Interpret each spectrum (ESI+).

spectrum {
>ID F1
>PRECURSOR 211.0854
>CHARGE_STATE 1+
211.086 = 1.000 (precursor); 194.077 = 0.047; 193.076 = 0.198 (C13H9N2+ (H2O lost)); 177.102 = 0.008; 170.080 = 0.038; 169.077 = 0.200 (C11H9N2+ (C2H2O lost))
167.060 = 0.070 (C11H7N2+ (C2H4O lost)); 149.989 = 0.007; 140.916 = 0.022; 138.920 = 0.012; 115.054 = 0.022 (C9H7+ (C4H4N2O lost)); 98.056 = 0.013
95.068 = 0.012; 69.988 = 0.014; 59.073 = 0.011; 58.064 = 0.009
}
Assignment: [M+H]+ of C13H10N2O, probably 1-acetyl beta carboline, CC(=O)c1nccc2c1[nH]c1ccccc12. Estimated probability 0.71. RT 2.8 min.
Structure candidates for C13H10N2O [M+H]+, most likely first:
- 1-acetyl beta carboline, CC(=O)c1nccc2c1[nH]c1ccccc12 0.71
- 1-(3H-benzo[e]benzimidazol-2-yl)ethanone, CC(=O)c1nc2c(ccc3ccccc32)[nH]1 0.05
- none of these 0.24

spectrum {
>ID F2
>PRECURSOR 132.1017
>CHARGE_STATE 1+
132.101 = 0.931 (precursor); 107.050 = 0.043; 105.957 = 0.025; 89.039 = 0.043; 79.051 = 0.040; 77.042 = 0.042
73.028 = 0.296 (C3H5O2+ (C3H9N lost)); 64.929 = 0.046; 62.929 = 0.117; 60.080 = 0.223 (C3H10N+ protonated trimethylamine); 60.031 = 0.021; 59.073 = 0.764
58.066 = 1.000 (C3H8N+ dimethyliminium); 54.034 = 0.049 (C3H4N+ (C3H10O2 lost))
}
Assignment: [M+H]+ of C6H13NO2; probably Beta-alanine betaine, C[N+](C)(C)CCC(=O)[O-] or a near isomer. Class: Organonitrogen compounds. Estimated probability 0.75. RT 3.4 min.
Structure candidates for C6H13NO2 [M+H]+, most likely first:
- Beta-alanine betaine, C[N+](C)(C)CCC(=O)[O-] 0.75
- none of these 0.25

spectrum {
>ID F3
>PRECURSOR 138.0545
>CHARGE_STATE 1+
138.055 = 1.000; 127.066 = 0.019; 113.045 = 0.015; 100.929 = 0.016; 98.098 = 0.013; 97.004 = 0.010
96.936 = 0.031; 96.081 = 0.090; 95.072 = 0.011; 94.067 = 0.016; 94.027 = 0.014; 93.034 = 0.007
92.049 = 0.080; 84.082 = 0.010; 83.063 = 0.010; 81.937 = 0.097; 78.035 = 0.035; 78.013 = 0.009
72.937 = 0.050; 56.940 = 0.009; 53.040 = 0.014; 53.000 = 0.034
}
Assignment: The ion is C7H8NO2+. RT 3.5 min.

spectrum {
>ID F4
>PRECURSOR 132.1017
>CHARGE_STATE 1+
132.102 = 0.928 (precursor); 116.071 = 0.013; 92.903 = 0.015; 75.030 = 0.023; 74.033 = 0.039; 73.027 = 0.448 (C3H5O2+ (C3H9N lost))
64.925 = 0.023; 61.080 = 0.028; 60.082 = 0.284 (C3H10N+ protonated trimethylamine); 59.073 = 0.660; 58.065 = 1.000 (C3H8N+ dimethyliminium); 55.019 = 0.036
51.941 = 0.087
}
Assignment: [M+H]+ of C6H13NO2; probably Beta-alanine betaine, C[N+](C)(C)CCC(=O)[O-] or a near isomer. Class: Organonitrogen compounds. Estimated probability 0.76. RT 4.2 min.
Structure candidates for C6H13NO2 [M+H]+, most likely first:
- Beta-alanine betaine, C[N+](C)(C)CCC(=O)[O-] 0.76
- none of these 0.24

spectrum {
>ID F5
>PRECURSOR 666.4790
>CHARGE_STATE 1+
666.477 = 0.646 (precursor); 591.435 = 0.248 (C34H59N2O6+ (CH5N3O lost)); 568.407 = 0.451; 567.403 = 0.409 (C31H55N2O7+ (C4H9N3 lost)); 550.403 = 0.154 (C34H52N3O3+ (CH12N2O4 lost)); 549.397 = 0.342 (C30H53N4O5+ (C5H11NO2 lost))
497.377 = 0.118; 496.367 = 0.324; 479.367 = 0.133 (C24H51N2O7+ (C11H13N3 lost)); 478.360 = 0.767; 450.355 = 0.130; 401.277 = 0.313
366.279 = 0.320 (C25H36NO+); 365.282 = 0.310; 302.208 = 0.344; 284.217 = 0.125; 266.215 = 0.156; 213.163 = 0.221 (C16H21+)
191.173 = 0.145; 86.096 = 0.121 (C5H12N+); 73.067 = 0.160; 72.081 = 1.000 (C4H10N+)
}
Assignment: Tentative composition C35H64N5O7+. Estimated probability 0.58. RT 4.2 min.
Structure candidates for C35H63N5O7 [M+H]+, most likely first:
- Scopularide D, CCCCCCC(C)CC(C)C1CC(=O)NCC(=O)NC(C(C)C)C(=O)NC(CC(C)C)C(=O)NC(C)C(=O)NC(C(C)C)C(=O)O1 0.19
- none of these 0.81

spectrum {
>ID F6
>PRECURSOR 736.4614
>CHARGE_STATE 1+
736.463 = 1.000 (precursor); 692.465 = 0.019; 591.456 = 0.018; 591.391 = 0.027; 590.391 = 0.061; 589.395 = 0.330
575.297 = 0.015 (C33H44NaO7+ (C6H19N5 lost)); 572.400 = 0.020; 571.375 = 0.024; 544.405 = 0.016; 543.384 = 0.022; 519.393 = 0.015
519.350 = 0.034; 518.349 = 0.101; 501.343 = 0.021; 484.301 = 0.028; 472.351 = 0.018; 405.267 = 0.054
386.274 = 0.017; 143.116 = 0.018; 73.064 = 0.024 (C4H9O+); 59.060 = 0.040 (C2H7N2+)
}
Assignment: Tentative composition C39H63N5NaO7+. Estimated probability 0.80. RT 4.3 min.
Structure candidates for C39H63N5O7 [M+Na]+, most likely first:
- Scopularide C, CCCCCCC(C)CC(C)C1CC(=O)NCC(=O)NC(C(C)C)C(=O)NC(CC(C)C)C(=O)NC(C)C(=O)NC(Cc2ccccc2)C(=O)O1 0.21
- none of these 0.79

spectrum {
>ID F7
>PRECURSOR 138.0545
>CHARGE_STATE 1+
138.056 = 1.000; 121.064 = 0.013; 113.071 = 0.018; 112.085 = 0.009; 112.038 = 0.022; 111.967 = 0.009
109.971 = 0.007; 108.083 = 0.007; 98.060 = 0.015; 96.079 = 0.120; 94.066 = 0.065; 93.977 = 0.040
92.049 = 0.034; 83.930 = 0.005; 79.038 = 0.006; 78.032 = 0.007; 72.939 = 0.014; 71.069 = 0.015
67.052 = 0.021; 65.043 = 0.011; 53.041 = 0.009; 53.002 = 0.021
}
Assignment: Tentative composition C7H8NO2+. RT 4.4 min.

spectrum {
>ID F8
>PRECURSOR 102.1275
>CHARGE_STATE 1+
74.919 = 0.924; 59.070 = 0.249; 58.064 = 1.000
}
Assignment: Likely formula C6H15N ([M+H]+, ion C6H16N+). Much of the strong signal is not assigned to this ion. RT 4.5 min.

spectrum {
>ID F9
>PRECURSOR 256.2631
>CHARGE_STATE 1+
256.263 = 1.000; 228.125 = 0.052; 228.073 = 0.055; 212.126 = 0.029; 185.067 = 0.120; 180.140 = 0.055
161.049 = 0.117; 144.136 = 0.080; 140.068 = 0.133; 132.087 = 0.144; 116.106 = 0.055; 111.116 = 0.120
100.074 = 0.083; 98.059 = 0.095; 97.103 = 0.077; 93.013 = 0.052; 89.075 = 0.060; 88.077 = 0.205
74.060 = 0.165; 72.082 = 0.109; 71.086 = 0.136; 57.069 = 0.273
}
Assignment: Likely formula C16H33NO ([M+H]+, ion C16H34NO+). RT 4.7 min.

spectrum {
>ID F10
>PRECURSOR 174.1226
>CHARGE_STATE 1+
174.123 = 1.000 (precursor); 114.087 = 0.019; 104.070 = 0.091 (C4H10NO2+ (C3H6N2 lost)); 100.113 = 0.009 (C6H14N+ (CH2N2O2 lost)); 98.984 = 0.043; 87.044 = 0.037 (C4H7O2+ (C3H9N3 lost))
86.059 = 0.045 (C4H8NO+ (C3H8N2O lost)); 85.033 = 0.012; 72.065 = 0.011; 71.061 = 0.016 (C3H7N2+ (C4H9NO2 lost)); 60.082 = 0.037; 59.075 = 0.017
59.046 = 0.022; 58.065 = 0.030 (C3H8N+ (C4H8N2O2 lost))
}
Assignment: Tentative composition C7H16N3O2+. A better scan would help confirm this. Estimated probability 0.81. RT 4.8 min.

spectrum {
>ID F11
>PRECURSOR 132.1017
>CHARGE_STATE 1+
132.101 = 1.000 (precursor); 117.079 = 0.026; 104.109 = 0.089; 78.032 = 0.023; 77.038 = 0.104; 74.030 = 0.113
73.027 = 0.563 (C3H5O2+ (C3H9N lost)); 64.928 = 0.058; 62.928 = 0.077; 60.079 = 0.486 (C3H10N+ protonated trimethylamine); 59.072 = 0.870; 58.066 = 0.725 (C3H8N+ dimethyliminium)
55.017 = 0.016
}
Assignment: [M+H]+ of C6H13NO2; probably Beta-alanine betaine, C[N+](C)(C)CCC(=O)[O-] or a near isomer. Class: Organonitrogen compounds. Estimated probability 0.76. RT 4.8 min.
Structure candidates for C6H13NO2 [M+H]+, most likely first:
- Beta-alanine betaine, C[N+](C)(C)CCC(=O)[O-] 0.76
- none of these 0.24

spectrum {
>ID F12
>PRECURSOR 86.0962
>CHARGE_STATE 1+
86.096 = 1.000 (precursor); 71.076 = 0.031; 71.059 = 0.009; 69.067 = 0.020; 69.033 = 0.007; 59.049 = 0.046
58.065 = 0.101 (C3H8N+ (C2H4 lost))
}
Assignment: Likely formula C5H11N ([M+H]+, ion C5H12N+). A better scan would help confirm this. Estimated probability 0.85. RT 5.0 min.
Structure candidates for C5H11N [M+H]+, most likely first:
- 2-ethyl-2-methylaziridine, CCC1(C)CN1 0.11
- 2-ethyl-3-methylaziridine, CCC1NC1C 0.06
- N,N-dimethylcyclopropanamine, CN(C)C1CC1 0.05
- none of these 0.78

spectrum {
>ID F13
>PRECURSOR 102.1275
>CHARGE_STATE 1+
59.072 = 0.056; 58.064 = 1.000 (C3H8N+ (C3H8 lost)); 56.050 = 0.109
}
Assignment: Likely formula C6H15N ([M+H]+, ion C6H16N+). Class: Organonitrogen compounds. Estimated probability 0.98. RT 5.7 min.
Structure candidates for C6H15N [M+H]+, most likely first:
- Triethylamine, CCN(CC)CC 0.34
- 1,3-Dimethylbutylamine, CC(C)CC(C)N 0.06
- N,N-dimethylbutylamine, CCCCN(C)C 0.06
- none of these 0.54

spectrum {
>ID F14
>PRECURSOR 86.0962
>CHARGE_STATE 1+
86.096 = 1.000 (precursor); 73.000 = 0.042; 72.075 = 0.064; 71.059 = 0.494; 69.068 = 0.264 (C5H9+ (NH3 lost)); 69.032 = 0.080
61.010 = 0.073; 60.079 = 0.046; 58.065 = 0.276 (C3H8N+ (C2H4 lost)); 56.050 = 0.230 (C3H6N+ (C2H6 lost))
}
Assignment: Likely formula C5H11N ([M+H]+, ion C5H12N+). Estimated probability 0.99. RT 5.7 min.
Structure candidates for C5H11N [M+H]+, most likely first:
- Cyclopentylamine, NC1CCCC1 0.44
- Piperidine, C1CCNCC1 0.11
- 2-ethyl-3-methylaziridine, CCC1NC1C 0.06
- none of these 0.39

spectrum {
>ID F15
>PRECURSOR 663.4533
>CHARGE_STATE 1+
663.452 = 1.000 (precursor); 610.400 = 0.038; 609.397 = 0.082; 608.391 = 0.605; 607.493 = 0.021; 607.391 = 0.786 (C38H56O4P+ (C4H8 lost))
553.323 = 0.033; 552.331 = 0.224; 551.326 = 0.497 (C34H48O4P+ (C8H16 lost)); 496.270 = 0.059; 495.263 = 0.272 (C30H40O4P+ (C12H24 lost)); 440.208 = 0.036
439.206 = 0.045 (C26H32O4P+); 383.137 = 0.022; 354.668 = 0.026; 327.074 = 0.022; 274.979 = 0.024; 177.817 = 0.021
133.087 = 0.022; 118.092 = 0.021; 99.080 = 0.025; 57.071 = 0.031
}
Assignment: [M+H]+ of C42H63O4P, probably Tris(2,4-di-tert-butylphenyl)phosphate, CC(C)(C)c1ccc(OP(=O)(Oc2ccc(C(C)(C)C)cc2C(C)(C)C)Oc2ccc(C(C)(C)C)cc2C(C)(C)C)c(C(C)(C)C)c1. Class: Organic phosphoric acids and derivatives. Estimated probability 0.87. RT 5.8 min.
Structure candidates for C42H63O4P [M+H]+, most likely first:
- Tris(2,4-di-tert-butylphenyl)phosphate, CC(C)(C)c1ccc(OP(=O)(Oc2ccc(C(C)(C)C)cc2C(C)(C)C)Oc2ccc(C(C)(C)C)cc2C(C)(C)C)c(C(C)(C)C)c1 0.87
- none of these 0.13

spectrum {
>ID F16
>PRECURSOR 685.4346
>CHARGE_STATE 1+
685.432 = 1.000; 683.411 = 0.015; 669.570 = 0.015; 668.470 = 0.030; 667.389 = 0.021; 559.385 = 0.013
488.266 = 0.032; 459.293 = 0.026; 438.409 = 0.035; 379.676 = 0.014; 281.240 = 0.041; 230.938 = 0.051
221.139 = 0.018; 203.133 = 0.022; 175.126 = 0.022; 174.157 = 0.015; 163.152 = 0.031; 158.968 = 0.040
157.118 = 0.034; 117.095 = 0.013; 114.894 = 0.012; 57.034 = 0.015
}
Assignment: The ion is C42H63NaO4P+. This ion alone may not settle the call. RT 5.9 min.

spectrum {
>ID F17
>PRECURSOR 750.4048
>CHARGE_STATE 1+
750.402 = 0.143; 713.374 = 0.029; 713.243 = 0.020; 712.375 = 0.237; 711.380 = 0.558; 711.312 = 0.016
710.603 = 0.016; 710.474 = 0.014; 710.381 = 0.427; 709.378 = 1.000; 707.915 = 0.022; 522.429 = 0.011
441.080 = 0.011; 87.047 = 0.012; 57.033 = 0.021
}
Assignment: Ranked ion formulas (unconfirmed): C39H60NO13+ (79% of fragment height). RT 6.1 min.

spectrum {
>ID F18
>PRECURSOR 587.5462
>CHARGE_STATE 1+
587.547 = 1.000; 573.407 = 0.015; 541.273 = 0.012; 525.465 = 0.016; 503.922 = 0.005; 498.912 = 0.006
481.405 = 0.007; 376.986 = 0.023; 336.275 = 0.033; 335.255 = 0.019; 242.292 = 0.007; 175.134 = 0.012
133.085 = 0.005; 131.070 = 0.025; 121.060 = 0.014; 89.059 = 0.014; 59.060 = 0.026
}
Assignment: The ion is C36H72N2NaO2+. This ion alone may not settle the call. RT 6.3 min.

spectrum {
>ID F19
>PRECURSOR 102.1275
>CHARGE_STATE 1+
89.944 = 0.119; 59.071 = 0.106; 58.569 = 0.034; 58.064 = 1.000 (C3H8N+ (C3H8 lost))
}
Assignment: Likely formula C6H15N ([M+H]+, ion C6H16N+). Class: Organonitrogen compounds. Estimated probability 0.96. RT 6.5 min.
Structure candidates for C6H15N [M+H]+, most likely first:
- Triethylamine, CCN(CC)CC 0.34
- 1,3-Dimethylbutylamine, CC(C)CC(C)N 0.08
- Dipropylamine, CCCNCCC 0.05
- none of these 0.53

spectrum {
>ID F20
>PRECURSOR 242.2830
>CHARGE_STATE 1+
203.015 = 0.026; 136.109 = 0.021; 135.868 = 0.041; 127.146 = 0.066; 112.087 = 0.095; 87.108 = 0.021
86.105 = 0.030; 86.059 = 0.044; 85.101 = 0.341 (C6H13+ (C10H23N lost)); 72.087 = 0.067; 71.087 = 0.365; 60.079 = 0.037
58.075 = 0.053; 57.070 = 1.000 (C4H9+ (C12H27N lost))
}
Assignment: The ion is C16H36N+. Class: Organonitrogen compounds. A better scan would help confirm this. Estimated probability 0.98. RT 6.5 min.

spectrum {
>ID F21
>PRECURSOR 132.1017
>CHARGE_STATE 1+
132.102 = 1.000 (precursor); 105.952 = 0.059; 105.075 = 0.020; 104.956 = 0.008; 103.954 = 0.206; 89.058 = 0.016
86.095 = 0.054; 74.032 = 0.158; 73.028 = 0.753 (C3H5O2+ (C3H9N lost)); 73.001 = 0.010; 64.927 = 0.063; 62.928 = 0.156
60.081 = 0.236 (C3H10N+ (C3H4O2 lost)); 58.063 = 0.087
}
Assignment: The ion is C6H14NO2+. A better scan would help confirm this. Estimated probability 0.98. RT 6.8 min.
Structure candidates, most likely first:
- Beta-alanine betaine, C[N+](C)(C)CCC(=O)[O-] as [M]+ 0.23
- Alanine betaine, CC(C(=O)[O-])[N+](C)(C)C as [M+H]+ 0.06
- (3-hydroxy-2-oxopropyl)-trimethylazanium, C[N+](C)(C)CC(=O)CO as [M]+ 0.05
- (2-methoxy-2-oxoethyl)-trimethylazanium, COC(=O)C[N+](C)(C)C as [M]+ 0.04
- none of these 0.62

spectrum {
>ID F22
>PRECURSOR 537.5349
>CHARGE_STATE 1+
310.307 = 0.036; 300.301 = 0.028; 299.325 = 0.032; 299.301 = 0.036; 285.280 = 0.027; 283.282 = 0.304
282.278 = 1.000 (C18H36NO+); 281.294 = 0.067 (C18H37N2+); 254.240 = 0.040; 250.998 = 0.030; 133.085 = 0.019; 123.040 = 0.028
119.997 = 0.027; 97.103 = 0.027; 89.886 = 0.018; 89.059 = 0.163; 83.083 = 0.019; 81.069 = 0.018
73.065 = 0.038; 71.085 = 0.042 (C5H11+); 61.080 = 0.025; 58.062 = 0.034
}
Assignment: Tentatively N-[2-(hexadecanoylamino)ethyl]hexadecanamide, CCCCCCCCCCCCCCCC(=O)NCCNC(=O)CCCCCCCCCCCCCCC or a related isomer (C34H68N2O2, [M+H]+). Class: Fatty Acyls. A better scan would help confirm this. Estimated probability 0.62. RT 6.9 min.
Structure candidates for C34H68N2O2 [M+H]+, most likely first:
- N-[2-(hexadecanoylamino)ethyl]hexadecanamide, CCCCCCCCCCCCCCCC(=O)NCCNC(=O)CCCCCCCCCCCCCCC 0.62
- none of these 0.38

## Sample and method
MS platform: 6545 Quadrupole Time-of-Flight (Agilent)
Preparation in this study: Fungi grown on solid agar plates, extracted with EtOAc, analysed by LC-MS on an Agilent 6545 Q-TOF in positive mode.
Run type: medium control
Medium: YES agar
Dataset: CMB-F115 Scopulariopsis Lipodepsipeptides
